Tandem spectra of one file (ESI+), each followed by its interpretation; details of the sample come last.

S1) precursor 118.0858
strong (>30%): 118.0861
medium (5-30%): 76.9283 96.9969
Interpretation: Best ion formula, uncertain: C5H12NO2+. This scan alone may not settle the call. Eluted at 325 s.

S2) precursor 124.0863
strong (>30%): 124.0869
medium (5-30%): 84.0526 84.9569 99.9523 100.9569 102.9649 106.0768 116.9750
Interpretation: Best ion formula, uncertain: C6H10N3+. This scan alone may not settle the call. Eluted at 350 s.

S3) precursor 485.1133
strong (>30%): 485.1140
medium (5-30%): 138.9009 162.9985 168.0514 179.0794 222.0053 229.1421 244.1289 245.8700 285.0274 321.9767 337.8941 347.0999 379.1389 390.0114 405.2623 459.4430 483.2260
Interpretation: Best ion formula, uncertain: C23H21F3N2NaO3S+. This ion alone may not settle the call. Eluted at 355 s.

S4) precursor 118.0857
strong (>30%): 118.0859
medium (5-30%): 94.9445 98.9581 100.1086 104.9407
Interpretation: Best ion formula, uncertain: C5H12NO2+. Eluted at 377 s.

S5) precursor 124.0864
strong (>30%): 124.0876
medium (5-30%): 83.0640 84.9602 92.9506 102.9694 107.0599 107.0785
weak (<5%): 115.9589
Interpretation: Likely formula C6H9N3 ([M+H]+, ion C6H10N3+). Eluted at 377 s.

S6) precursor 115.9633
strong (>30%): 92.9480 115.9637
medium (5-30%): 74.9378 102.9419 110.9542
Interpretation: Likely inorganic or metal-containing ion. (p = 0.80). Eluted at 408 s.

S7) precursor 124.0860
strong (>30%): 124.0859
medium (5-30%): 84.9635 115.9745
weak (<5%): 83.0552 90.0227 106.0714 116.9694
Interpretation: Best ion formula, uncertain: C6H10N3+. This scan alone may not settle the call. Eluted at 410 s.

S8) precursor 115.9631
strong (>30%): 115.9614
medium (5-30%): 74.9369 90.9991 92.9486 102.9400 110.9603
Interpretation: Likely inorganic or metal-containing ion. (p = 0.80). Eluted at 439 s.

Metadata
Study organism: Homo sapiens
Instrument: maXis
Preparation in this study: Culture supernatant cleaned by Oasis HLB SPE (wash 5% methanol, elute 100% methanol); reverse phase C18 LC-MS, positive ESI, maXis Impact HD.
Sample metadata: method: C18 reverse phase, positive ESI, maXis Impact HD; extract: SPE, 100% methanol elution; setting: anaerobic; material: culture supernatant; strain: Peptoniphilus sp. BV3C26; medium: tryptic soy broth
Project: HMP cultures full set
Keywords: bacteria, cultures, gut
MassIVE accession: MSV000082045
